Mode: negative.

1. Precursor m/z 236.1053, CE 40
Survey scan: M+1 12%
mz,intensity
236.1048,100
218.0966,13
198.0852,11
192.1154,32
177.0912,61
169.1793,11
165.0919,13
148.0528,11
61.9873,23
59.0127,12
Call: Neutral losses: CO2 to 192.1154. tR 11.1 min.

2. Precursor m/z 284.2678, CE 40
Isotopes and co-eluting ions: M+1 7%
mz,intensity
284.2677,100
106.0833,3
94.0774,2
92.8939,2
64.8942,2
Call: Ion formula C18H35O2-; adduct and structure open. What was isolated is the M+1 isotope of that ion. tR 11.1 min.

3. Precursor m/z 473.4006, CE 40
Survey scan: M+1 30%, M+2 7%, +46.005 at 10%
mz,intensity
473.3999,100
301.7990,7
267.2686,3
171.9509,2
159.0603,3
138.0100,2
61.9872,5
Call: Ion formula probably C31H53O3-. A better scan would help confirm this. tR 11.1 min.

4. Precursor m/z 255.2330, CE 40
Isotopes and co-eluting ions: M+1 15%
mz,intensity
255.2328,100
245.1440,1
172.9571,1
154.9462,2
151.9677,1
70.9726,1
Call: Ion formula probably C16H31O2-. tR 11.1 min.

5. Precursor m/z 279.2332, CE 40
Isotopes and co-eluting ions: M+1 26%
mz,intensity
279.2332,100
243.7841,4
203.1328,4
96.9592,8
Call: Ion formula probably C18H31O2-. tR 11.1 min.

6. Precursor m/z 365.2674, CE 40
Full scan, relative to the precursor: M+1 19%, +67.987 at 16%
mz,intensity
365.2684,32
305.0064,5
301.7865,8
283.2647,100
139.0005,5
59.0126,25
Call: Ranked ion formulas (unconfirmed): C20H36F3O2- (score 0.11, explains 55%). tR 11.1 min.

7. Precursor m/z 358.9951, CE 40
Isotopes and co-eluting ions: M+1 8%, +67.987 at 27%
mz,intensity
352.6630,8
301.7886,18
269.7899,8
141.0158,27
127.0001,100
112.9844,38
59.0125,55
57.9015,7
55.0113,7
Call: Reads as salt cluster ion (C8H9O8F3Na3-). tR 11.1 min.

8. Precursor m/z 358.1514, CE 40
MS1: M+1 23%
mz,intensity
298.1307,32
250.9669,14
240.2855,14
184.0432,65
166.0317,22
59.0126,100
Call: Likely metal adduct ion. tR 11.1 min.

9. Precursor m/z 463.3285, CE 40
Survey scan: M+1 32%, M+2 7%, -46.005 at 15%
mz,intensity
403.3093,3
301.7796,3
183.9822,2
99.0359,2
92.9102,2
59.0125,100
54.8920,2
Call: Ion formula probably C24H47O8-. A better scan would help confirm this. tR 11.1 min.

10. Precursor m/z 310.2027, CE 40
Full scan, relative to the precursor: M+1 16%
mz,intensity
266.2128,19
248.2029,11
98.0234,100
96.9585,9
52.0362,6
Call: Ion formula probably C17H28NO4-. A better scan would help confirm this. tR 11.1 min.

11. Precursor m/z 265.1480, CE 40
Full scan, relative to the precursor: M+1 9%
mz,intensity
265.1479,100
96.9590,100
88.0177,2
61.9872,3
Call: Ion formula probably C12H25O4S-. tR 11.1 min.
Possible structures for C12H26O4S [M-H]- (probability): Dodecyl sulfate, CCCCCCCCCCCCOS(=O)(=O)O (0.30); something else (0.70)
Peaks: 265.1479 = precursor; 96.9590 = HO4S- (C12H24 lost)

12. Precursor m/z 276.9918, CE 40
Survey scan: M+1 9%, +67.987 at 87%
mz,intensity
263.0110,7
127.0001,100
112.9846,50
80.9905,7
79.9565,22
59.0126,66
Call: Reads as magnesium adduct ion (MgC15H6O2Cl-). tR 11.1 min.

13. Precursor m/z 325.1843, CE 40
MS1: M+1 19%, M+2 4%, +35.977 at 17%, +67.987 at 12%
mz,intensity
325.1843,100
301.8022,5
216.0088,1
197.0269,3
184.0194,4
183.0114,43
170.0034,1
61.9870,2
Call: Tentatively 4-dodecan-6-ylbenzenesulfonic acid, CCCCCCC(CCCCC)c1ccc(S(=O)(=O)O)cc1 or a related isomer (C18H30O3S, [M-H]-). Class: Benzene and substituted derivatives. tR 11.1 min.
Possible structures for C18H30O3S [M-H]- (probability): 4-dodecan-3-ylbenzenesulfonic acid, CCCCCCCCCC(CC)c1ccc(S(=O)(=O)O)cc1 (0.30); 4-dodecan-2-ylbenzenesulfonic acid, CCCCCCCCCCC(C)c1ccc(S(=O)(=O)O)cc1 (0.09); 4-dodecan-6-ylbenzenesulfonic acid, CCCCCCC(CCCCC)c1ccc(S(=O)(=O)O)cc1 (0.03); 4-(4,6,8-trimethylnonan-3-yl)benzenesulfonic acid, CCC(c1ccc(S(=O)(=O)O)cc1)C(C)CC(C)CC(C)C (0.03); something else (0.55)
Peaks: 325.1843 = precursor; 197.0269 = C9H9O3S- (C9H20 lost); 183.0114 = C8H7O3S- (C10H22 lost)

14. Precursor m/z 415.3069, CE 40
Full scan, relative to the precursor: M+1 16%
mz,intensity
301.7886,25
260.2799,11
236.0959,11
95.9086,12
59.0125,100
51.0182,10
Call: Ion formula probably C23H43O6-. A better scan would help confirm this. tR 11.2 min.

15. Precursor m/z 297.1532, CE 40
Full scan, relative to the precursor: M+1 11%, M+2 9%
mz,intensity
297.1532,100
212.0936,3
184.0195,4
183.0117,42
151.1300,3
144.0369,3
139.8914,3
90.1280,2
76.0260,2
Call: Likely formula C16H26O3S ([M-H]-, ion C16H25O3S-). Class: Benzene and substituted derivatives. A better scan would help confirm this. tR 11.2 min.
Possible structures for C16H26O3S [M-H]- (probability): 4-decan-3-ylbenzenesulfonic acid, CCCCCCCC(CC)c1ccc(S(=O)(=O)O)cc1 (0.17); 4-decan-2-ylbenzenesulfonic acid, CCCCCCCCC(C)c1ccc(S(=O)(=O)O)cc1 (0.06); 4-decylbenzenesulfonic acid, CCCCCCCCCCc1ccc(S(=O)(=O)O)cc1 (0.04); 4-decan-5-ylbenzenesulfonic acid, CCCCCC(CCCC)c1ccc(S(=O)(=O)O)cc1 (0.04); C10-LAS, CCCCCCC(CCC)c1ccc(S(=O)(=O)O)cc1 (0.03); something else (0.66)
Peaks: 297.1532 = precursor; 184.0195 = C8H8O3S-•; 183.0117 = C8H7O3S- (C8H18 lost)

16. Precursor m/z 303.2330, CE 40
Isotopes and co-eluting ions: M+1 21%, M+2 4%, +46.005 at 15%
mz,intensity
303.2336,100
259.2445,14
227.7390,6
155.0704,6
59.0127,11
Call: Ion formula probably C20H31O2-. tR 11.2 min.

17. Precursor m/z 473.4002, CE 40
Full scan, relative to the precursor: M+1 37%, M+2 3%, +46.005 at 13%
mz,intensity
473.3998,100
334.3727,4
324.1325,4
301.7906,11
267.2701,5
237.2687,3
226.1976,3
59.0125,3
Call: Ion formula probably C31H53O3-. A better scan would help confirm this. tR 11.2 min.

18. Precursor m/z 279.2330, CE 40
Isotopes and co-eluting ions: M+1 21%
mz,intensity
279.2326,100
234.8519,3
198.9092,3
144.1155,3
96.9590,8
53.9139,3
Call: Ion formula probably C18H31O2-. tR 11.2 min.

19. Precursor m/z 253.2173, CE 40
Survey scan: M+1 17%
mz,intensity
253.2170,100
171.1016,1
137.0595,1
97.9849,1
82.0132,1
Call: Ion formula probably C16H29O2-. tR 11.2 min.

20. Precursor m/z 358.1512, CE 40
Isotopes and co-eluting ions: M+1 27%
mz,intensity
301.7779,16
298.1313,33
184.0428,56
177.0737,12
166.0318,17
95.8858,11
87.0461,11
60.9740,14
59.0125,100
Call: Ion formula probably C16H24NO8-. tR 11.2 min.

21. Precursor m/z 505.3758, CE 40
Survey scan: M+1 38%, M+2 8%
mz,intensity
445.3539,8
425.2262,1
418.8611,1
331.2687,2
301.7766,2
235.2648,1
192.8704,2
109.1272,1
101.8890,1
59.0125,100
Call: Ranked ion formulas (unconfirmed): C28H49N4O4- (score 0.21, explains 58%). tR 11.2 min.

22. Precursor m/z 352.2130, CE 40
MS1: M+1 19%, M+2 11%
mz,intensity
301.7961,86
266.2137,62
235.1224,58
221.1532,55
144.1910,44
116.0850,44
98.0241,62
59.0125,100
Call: Ion formula probably C19H30NO5-. A better scan would help confirm this. tR 11.2 min.

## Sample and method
Sample origin: Homo sapiens; Rickettsia parkeri
MS platform: Thermo Q Exactive HF hybrid Orbitrap
Material: A549 cells
Strain: A549
Treatment: Rickettsia parkeri infection
Time: 4 days
Study: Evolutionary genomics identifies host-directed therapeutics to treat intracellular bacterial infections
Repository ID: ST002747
